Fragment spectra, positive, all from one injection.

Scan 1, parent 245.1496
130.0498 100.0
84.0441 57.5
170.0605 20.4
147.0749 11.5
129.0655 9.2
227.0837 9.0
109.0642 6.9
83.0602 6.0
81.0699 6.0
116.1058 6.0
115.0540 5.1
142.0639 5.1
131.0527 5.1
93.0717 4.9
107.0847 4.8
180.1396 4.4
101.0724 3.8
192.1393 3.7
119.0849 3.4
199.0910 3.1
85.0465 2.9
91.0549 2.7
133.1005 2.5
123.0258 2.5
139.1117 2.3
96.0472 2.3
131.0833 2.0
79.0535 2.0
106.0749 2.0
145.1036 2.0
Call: [M+H]+ of C11H20N2O4, probably hexanoylglutamine, CCCCCC(=O)NC(CCC(N)=O)C(=O)O. Class: Carboxylic acids and derivatives. Confidence 0.75. Observed at 2.5 min.
Possible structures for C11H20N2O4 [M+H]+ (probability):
hexanoylglutamine, CCCCCC(=O)NC(CCC(N)=O)C(=O)O: 0.75
other: 0.25
Annotated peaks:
81.0699 C6H9+ (loss of C5H12N2O4)
83.0602 C4H7N2+ (loss of C7H14O4)
84.0441 C4H6NO+ (loss of C7H15NO3)
107.0847 C8H11+ (loss of C3H10N2O4)
109.0642 C7H9O+ (loss of C4H12N2O3)
115.0540 C9H7+ (loss of C2H14N2O4)
116.1058 C6H14NO+ (loss of C5H7NO3)
129.0655 C5H9N2O2+ (loss of C6H12O2)
130.0498 C5H8NO3+ (loss of C6H13NO)
142.0639 C10H8N+ (loss of CH13NO4)

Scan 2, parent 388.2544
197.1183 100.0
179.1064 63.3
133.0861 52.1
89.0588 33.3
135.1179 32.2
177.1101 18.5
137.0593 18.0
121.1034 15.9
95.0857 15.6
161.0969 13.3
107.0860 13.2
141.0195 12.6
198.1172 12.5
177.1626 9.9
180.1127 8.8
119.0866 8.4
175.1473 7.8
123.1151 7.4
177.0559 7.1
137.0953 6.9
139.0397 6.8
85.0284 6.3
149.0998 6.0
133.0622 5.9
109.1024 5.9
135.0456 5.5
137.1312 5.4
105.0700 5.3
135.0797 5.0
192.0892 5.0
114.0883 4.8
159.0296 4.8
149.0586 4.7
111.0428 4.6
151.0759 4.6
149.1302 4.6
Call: Ion formula C16H38NO9+; adduct and structure open. This scan alone may not settle the call. Observed at 2.7 min.

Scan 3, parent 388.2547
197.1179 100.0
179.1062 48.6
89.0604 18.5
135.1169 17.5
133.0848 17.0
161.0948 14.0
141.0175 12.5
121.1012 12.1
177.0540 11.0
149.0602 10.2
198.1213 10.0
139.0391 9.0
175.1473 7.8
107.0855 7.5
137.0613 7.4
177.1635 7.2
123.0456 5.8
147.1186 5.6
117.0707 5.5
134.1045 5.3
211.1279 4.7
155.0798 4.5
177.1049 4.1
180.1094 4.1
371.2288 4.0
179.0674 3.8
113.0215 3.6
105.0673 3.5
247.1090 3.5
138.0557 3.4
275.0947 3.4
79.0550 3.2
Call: Ion formula C16H38NO9+; adduct and structure open. Class: Organooxygen compounds. This scan alone may not settle the call. Confidence 0.97. Observed at 2.7 min.
Annotated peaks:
89.0604 C4H9O2+
107.0855 C8H11+
121.1012 C9H13+
133.0848 C6H13O3+
135.1169 C10H15+
139.0391 C7H7O3+
141.0175 C6H5O4+
149.0602 C9H9O2+
175.1473 C13H19+
177.0540 C10H9O3+
177.1635 C13H21+
179.1062 C11H15O2+

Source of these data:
Organism or sample type: Homo sapiens
Mass spectrometer: maXis
Sample: treatment: storage in freezer for 3 months; material: urine
Dataset: Urine Storage Study 5.16.22
